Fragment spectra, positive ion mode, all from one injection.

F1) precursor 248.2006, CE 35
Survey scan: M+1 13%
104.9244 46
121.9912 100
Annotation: The ion is C16H26NO+. This scan alone may not settle the call. Some main peaks are unassigned, so the spectrum may be mixed. Retention time: 86.4 min.

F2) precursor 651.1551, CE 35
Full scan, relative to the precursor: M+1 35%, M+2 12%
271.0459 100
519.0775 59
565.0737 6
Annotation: The ion is C29H31O17+. This scan alone may not settle the call. Estimated probability 0.97. Retention time: 85.8 min.

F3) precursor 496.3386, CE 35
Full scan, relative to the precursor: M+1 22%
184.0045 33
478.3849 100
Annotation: Best ion formula, uncertain: C24H51NO7P+. This scan alone may not settle the call. Some main peaks are unassigned, so the spectrum may be mixed. Retention time: 86.4 min.

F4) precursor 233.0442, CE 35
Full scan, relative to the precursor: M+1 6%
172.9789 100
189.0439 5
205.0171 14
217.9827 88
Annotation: The ion is C12H9O5+. This scan alone may not settle the call. Some main peaks are unassigned, so the spectrum may be mixed. Retention time: 86.3 min.

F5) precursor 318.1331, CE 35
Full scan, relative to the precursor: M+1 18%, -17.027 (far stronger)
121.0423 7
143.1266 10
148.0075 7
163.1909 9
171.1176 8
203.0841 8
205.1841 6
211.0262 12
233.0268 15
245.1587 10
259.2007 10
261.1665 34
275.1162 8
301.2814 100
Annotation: Best ion formula, uncertain: C17H20NO5+. This scan alone may not settle the call. Some main peaks are unassigned, so the spectrum may be mixed. Retention time: 86.5 min.

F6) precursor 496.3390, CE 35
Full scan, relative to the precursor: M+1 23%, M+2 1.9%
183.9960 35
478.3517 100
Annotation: Best ion formula, uncertain: C24H51NO7P+. This scan alone may not settle the call. Some main peaks are unassigned, so the spectrum may be mixed. Retention time: 87.4 min.

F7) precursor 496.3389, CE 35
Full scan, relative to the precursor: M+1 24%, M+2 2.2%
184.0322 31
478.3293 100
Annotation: Best ion formula, uncertain: C24H51NO7P+. This scan alone may not settle the call. Estimated probability 0.87. Retention time: 87.3 min.

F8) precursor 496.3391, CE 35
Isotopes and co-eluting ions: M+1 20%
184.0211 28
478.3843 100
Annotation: Best ion formula, uncertain: C24H51NO7P+. This scan alone may not settle the call. Some main peaks are unassigned, so the spectrum may be mixed. Retention time: 86.9 min.

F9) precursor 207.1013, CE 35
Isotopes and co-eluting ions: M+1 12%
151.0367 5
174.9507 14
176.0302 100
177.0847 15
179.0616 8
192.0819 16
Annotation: The ion is C12H15O3+. This scan alone may not settle the call. Some main peaks are unassigned, so the spectrum may be mixed. Retention time: 86.2 min.

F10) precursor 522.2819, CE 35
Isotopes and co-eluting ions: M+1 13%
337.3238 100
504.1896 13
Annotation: Best ion formula, uncertain: C24H45NO9P+. This scan alone may not settle the call. Some main peaks are unassigned, so the spectrum may be mixed. Retention time: 86.6 min.

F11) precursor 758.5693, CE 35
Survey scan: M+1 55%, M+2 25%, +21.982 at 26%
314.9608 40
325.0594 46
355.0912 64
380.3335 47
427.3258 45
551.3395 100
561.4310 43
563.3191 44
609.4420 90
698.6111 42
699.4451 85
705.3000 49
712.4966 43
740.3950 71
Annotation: Best ion formula, uncertain: C42H81NO8P+. This scan alone may not settle the call. Retention time: 85.9 min.

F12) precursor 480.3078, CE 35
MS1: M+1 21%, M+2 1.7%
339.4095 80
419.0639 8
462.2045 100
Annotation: The ion is C23H47NO7P+. This scan alone may not settle the call. Some main peaks are unassigned, so the spectrum may be mixed. Retention time: 85.9 min.

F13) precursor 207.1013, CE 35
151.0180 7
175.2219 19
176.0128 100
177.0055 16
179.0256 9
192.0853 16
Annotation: The ion is C12H15O3+. This scan alone may not settle the call. Some main peaks are unassigned, so the spectrum may be mixed. The spectrum may be mixed. Retention time: 85.9 min.

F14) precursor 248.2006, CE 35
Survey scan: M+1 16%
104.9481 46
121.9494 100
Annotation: The ion is C16H26NO+. This scan alone may not settle the call. Some main peaks are unassigned, so the spectrum may be mixed. Retention time: 86.4 min.

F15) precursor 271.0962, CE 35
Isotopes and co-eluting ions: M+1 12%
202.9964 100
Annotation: The ion is C16H15O4+. This scan alone may not settle the call. Some main peaks are unassigned, so the spectrum may be mixed. Retention time: 87.0 min.

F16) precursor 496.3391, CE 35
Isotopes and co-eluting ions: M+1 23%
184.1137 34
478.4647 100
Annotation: Best ion formula, uncertain: C24H51NO7P+. This scan alone may not settle the call. Some main peaks are unassigned, so the spectrum may be mixed. Retention time: 87.3 min.

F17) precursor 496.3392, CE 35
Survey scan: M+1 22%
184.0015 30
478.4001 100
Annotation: Best ion formula, uncertain: C24H51NO7P+. This scan alone may not settle the call. Some main peaks are unassigned, so the spectrum may be mixed. Retention time: 86.5 min.

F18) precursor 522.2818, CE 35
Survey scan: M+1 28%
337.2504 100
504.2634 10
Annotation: Best ion formula, uncertain: C24H45NO9P+. Class: Glycerophospholipids. This scan alone may not settle the call. Estimated probability 0.83. Retention time: 87.0 min.

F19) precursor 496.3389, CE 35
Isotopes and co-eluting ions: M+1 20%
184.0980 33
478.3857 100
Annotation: The ion is C24H51NO7P+. This scan alone may not settle the call. Some main peaks are unassigned, so the spectrum may be mixed. Retention time: 86.9 min.

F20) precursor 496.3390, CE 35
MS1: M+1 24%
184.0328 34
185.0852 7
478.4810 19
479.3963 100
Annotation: Best ion formula, uncertain: C24H51NO7P+. This scan alone may not settle the call. Some main peaks are unassigned, so the spectrum may be mixed. Retention time: 86.6 min.

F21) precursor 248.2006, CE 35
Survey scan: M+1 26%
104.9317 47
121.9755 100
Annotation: The ion is C16H26NO+. This scan alone may not settle the call. Some main peaks are unassigned, so the spectrum may be mixed. Retention time: 86.0 min.

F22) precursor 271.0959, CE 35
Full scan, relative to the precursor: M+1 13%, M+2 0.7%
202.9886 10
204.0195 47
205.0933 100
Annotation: The ion is C16H15O4+. This scan alone may not settle the call. Some main peaks are unassigned, so the spectrum may be mixed. Retention time: 87.3 min.

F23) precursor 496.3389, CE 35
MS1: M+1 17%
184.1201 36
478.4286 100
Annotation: Best ion formula, uncertain: C24H51NO7P+. This scan alone may not settle the call. Some main peaks are unassigned, so the spectrum may be mixed. Retention time: 86.5 min.

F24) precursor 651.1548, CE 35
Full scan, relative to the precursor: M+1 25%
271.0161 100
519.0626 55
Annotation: The ion is C29H31O17+. This scan alone may not settle the call. Retention time: 86.3 min.

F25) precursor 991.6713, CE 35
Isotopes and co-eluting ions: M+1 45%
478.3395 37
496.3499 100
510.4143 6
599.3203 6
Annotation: Tentatively the lipid LPC 16:0 (C24H50NO7P, [2M+H]+). This ion alone may not settle the call. Estimated probability 0.65. Retention time: 86.8 min.

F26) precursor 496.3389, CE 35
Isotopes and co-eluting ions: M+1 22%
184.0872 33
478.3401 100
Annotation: The ion is C24H51NO7P+. This scan alone may not settle the call. Some main peaks are unassigned, so the spectrum may be mixed. Retention time: 86.9 min.

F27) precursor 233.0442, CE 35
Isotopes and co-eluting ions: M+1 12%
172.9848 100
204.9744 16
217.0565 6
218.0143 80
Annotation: The ion is C12H9O5+. This scan alone may not settle the call. Some main peaks are unassigned, so the spectrum may be mixed. Retention time: 86.7 min.

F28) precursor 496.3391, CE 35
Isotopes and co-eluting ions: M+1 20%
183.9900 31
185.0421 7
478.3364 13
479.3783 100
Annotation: Best ion formula, uncertain: C24H51NO7P+. This scan alone may not settle the call. Some main peaks are unassigned, so the spectrum may be mixed. Retention time: 86.9 min.

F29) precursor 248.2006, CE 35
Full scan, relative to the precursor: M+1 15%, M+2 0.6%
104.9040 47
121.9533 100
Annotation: The ion is C16H26NO+. This scan alone may not settle the call. Some main peaks are unassigned, so the spectrum may be mixed. Retention time: 86.4 min.

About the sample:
Listed for the study as a whole: Petroselinum crispum, blank sample
Instrument: LTQ-FT (Thermo Fisher Scientific)
Sample: cultivar: Paramount; organism: Petroselinum crispum; tissue: shoot; treatment: greenhouse grown
Data set: LC-MS analysis of parsley
Repository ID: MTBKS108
